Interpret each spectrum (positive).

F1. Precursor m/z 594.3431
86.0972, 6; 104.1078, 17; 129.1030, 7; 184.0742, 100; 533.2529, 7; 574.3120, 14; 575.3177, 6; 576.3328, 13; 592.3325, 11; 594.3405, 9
C28H53NO10P+; most likely C28H52NO10P as [M+H]+. No structure assigned. Confidence 0.77. Retention 287 s.
Possible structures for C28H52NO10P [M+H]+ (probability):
  CCCCCC(O)C=CC1C(O)CC(O)C1CC=CCCCC(=O)OC(CO)COP(=O)([O-])OCC[N+](C)(C)C (in silico) (0.07)
  CCCCCC(O)C=CC1C2CC(OO2)C1CCCCCCC(=O)OC(CO)COP(=O)([O-])OCC[N+](C)(C)C (in silico) (0.03)
  something else (0.90)
Peak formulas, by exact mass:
  m/z 86.0972 C5H12N+
  m/z 104.1078 C5H14NO+
  m/z 184.0742 C5H15NO4P+
  m/z 576.3328 C28H51NO9P+ (loss of H2O)
  m/z 594.3405 C28H53NO10P+ (precursor)

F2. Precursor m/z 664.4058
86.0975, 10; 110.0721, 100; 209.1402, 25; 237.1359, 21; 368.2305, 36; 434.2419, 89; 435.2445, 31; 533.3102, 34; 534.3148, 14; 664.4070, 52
By mass alone: 86.0975 C5H12N+. No formula scored well. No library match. Retention 292 s.

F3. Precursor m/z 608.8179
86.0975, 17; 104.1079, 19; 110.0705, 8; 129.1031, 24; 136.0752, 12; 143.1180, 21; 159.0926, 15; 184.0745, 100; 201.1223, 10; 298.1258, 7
By mass alone: 159.0926 C10H11N2+, 104.1079 C5H14NO+, 86.0975 C5H12N+. Possible markers: 104.1079 (choline). No formula scored well. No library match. Retention 286 s.

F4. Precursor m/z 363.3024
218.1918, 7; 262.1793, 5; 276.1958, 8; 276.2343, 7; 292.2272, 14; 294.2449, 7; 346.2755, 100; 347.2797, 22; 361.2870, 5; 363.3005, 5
Neutral losses: NH3 to 346.2755. Candidate ion formulas, none certain: C22H39N2O2+, score 0.89. The first would be C22H38N2O2 as [M+H]+. Under C22H39N2O2+: assigned ions: 346.2755 C22H36NO2+, 294.2449 C18H32NO2+, 292.2272 C18H30NO2+, 276.2343 C18H30NO+, 276.1958 C17H26NO2+, 218.1918 C15H24N+. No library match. Retention 330 s.

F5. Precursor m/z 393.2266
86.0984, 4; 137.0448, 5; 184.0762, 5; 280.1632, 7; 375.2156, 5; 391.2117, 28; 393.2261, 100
Ion formula probably C20H34NaO6+. Retention 295 s.

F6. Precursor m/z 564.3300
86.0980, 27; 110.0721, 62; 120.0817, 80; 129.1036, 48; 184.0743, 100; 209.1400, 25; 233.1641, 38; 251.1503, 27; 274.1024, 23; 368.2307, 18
By mass alone: 120.0817 C8H10N+. Possible markers: 120.0817 (phenylalanine immonium). No formula scored well. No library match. Retention 277 s.

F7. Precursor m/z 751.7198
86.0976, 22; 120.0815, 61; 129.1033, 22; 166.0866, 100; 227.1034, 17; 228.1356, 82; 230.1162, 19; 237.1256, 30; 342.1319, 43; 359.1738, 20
By mass alone: 120.0815 C8H10N+, 86.0976 C5H12N+. Possible markers: 120.0815 (phenylalanine immonium), 86.0976 (leucine or isoleucine immonium). No formula scored well. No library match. Retention 269 s.

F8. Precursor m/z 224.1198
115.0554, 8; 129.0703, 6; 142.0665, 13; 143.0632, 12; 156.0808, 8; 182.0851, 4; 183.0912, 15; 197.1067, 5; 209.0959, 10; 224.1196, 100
Ion formula probably C14H14N3+. This spectrum alone may not be enough to confirm it. Confidence 0.68. Retention 317 s.
Peak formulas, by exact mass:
  m/z 115.0554 C9H7+ (loss of C5H7N3)
  m/z 129.0703 C10H9+ (loss of C4H5N3)
  m/z 142.0665 C10H8N+ (loss of C4H6N2)
  m/z 156.0808 C11H10N+ (loss of C3H4N2)
  m/z 182.0851 C12H10N2+•
  m/z 209.0959 C13H11N3+•
  m/z 224.1196 C14H14N3+ (precursor)

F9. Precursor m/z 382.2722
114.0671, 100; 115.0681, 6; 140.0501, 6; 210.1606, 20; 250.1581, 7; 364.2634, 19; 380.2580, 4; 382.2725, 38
Neutral losses: H2O to 364.2634. Candidate ion formulas, none certain: C20H36N3O4+, score 0.21. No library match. Retention 298 s.

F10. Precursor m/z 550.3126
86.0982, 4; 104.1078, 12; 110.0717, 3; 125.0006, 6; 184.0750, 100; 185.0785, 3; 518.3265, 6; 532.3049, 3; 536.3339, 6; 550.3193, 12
C26H49NO9P+; most likely C26H48NO9P as [M+H]+. No structure assigned. Likely class: Glycerophospholipids. Confidence 0.87. Retention 305 s.
Peak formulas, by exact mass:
  m/z 104.1078 C5H14NO+
  m/z 125.0006 C2H6O4P+
  m/z 184.0750 C5H15NO4P+
  m/z 550.3193 C26H49NO9P+ (precursor)

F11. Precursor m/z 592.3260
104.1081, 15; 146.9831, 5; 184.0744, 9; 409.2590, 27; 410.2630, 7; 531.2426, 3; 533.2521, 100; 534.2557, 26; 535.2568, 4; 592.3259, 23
Ion formula probably C26H52NNaO10P+. A better scan would help confirm this. Confidence 0.69. Retention 273 s.
Peak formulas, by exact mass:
  m/z 104.1081 C5H14NO+
  m/z 146.9831 C2H5NaO4P+
  m/z 533.2521 C23H43NaO10P+ (loss of C3H9N)
  m/z 592.3259 C26H52NNaO10P+ (precursor)

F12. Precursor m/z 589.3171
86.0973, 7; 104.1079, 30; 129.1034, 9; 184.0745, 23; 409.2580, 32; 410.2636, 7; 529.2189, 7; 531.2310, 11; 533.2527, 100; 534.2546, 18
By mass alone: 104.1079 C5H14NO+, 86.0973 C5H12N+. Possible markers: 104.1079 (choline). No formula scored well. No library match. Retention 273 s.

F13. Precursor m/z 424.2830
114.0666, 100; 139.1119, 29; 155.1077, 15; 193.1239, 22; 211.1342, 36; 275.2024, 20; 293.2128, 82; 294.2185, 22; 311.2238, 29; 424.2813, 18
By mass alone: 155.1077 C9H15O2+, 114.0666 C4H8N3O+. No formula scored well. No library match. Retention 297 s.

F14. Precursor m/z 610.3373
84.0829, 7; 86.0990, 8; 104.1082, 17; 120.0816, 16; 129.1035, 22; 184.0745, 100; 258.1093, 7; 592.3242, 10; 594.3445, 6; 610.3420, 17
Ion formula probably C28H53NO11P+. Confidence 0.75. Retention 278 s.
Possible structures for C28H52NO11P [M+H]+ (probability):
  CCCCCC(O)C=CC1OC(O)CC(O)C1CC=CCCCC(=O)OC(CO)COP(=O)([O-])OCC[N+](C)(C)C (in silico) (0.10)
  something else (0.90)
Peak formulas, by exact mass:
  m/z 104.1082 C5H14NO+
  m/z 120.0816 C8H10N+
  m/z 184.0745 C5H15NO4P+
  m/z 592.3242 C28H51NO10P+ (loss of H2O)
  m/z 610.3420 C28H53NO11P+ (precursor)

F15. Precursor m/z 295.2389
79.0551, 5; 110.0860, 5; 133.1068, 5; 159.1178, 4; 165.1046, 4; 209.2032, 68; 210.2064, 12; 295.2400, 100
Ion formula probably C17H31N2O2+. Confidence 0.61. Retention 302 s.
Peak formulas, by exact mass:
  m/z 79.0551 C6H7+
  m/z 159.1178 C12H15+ (loss of C5H16N2O2)
  m/z 209.2032 C13H25N2+ (loss of C4H6O2)
  m/z 295.2400 C17H31N2O2+ (precursor)

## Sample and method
Source given for the study: food metagenome
Instrument: maXis
Study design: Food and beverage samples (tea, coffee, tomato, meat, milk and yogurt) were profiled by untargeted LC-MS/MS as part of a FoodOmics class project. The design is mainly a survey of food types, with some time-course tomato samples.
Preparation in this study: Ethanol extraction (FoodOmics protocol); C18 reversed-phase UHPLC; Bruker maXis Impact qTOF, positive polarity, MS and MS/MS.
Sample metadata: method: C18 reversed-phase UHPLC, maXis Impact, positive mode; extract: ethanol; material: beef
Study: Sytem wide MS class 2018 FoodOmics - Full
